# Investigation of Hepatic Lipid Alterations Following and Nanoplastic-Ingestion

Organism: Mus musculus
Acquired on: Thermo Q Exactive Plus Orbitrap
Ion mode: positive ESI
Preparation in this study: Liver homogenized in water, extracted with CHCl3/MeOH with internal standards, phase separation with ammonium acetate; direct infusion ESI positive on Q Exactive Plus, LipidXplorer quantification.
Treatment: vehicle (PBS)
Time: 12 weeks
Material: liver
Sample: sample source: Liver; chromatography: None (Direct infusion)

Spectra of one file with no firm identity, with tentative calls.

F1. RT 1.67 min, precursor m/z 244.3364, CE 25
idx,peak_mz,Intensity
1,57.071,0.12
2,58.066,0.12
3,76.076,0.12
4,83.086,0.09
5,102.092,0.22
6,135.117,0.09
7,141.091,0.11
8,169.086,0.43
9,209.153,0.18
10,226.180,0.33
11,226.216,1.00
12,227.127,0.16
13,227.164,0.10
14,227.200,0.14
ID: Formula: undetermined. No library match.

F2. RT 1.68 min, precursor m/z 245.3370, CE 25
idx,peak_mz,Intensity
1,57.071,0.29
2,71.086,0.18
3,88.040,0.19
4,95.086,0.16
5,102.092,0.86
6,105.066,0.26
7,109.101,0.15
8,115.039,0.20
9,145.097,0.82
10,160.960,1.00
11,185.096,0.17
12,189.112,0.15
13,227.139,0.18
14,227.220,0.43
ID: Formula: undetermined. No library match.

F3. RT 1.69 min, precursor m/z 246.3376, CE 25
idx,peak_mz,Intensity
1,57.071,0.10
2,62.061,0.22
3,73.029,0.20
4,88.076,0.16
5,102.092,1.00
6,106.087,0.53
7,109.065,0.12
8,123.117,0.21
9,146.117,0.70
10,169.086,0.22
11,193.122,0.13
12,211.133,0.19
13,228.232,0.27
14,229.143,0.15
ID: Formula: undetermined. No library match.
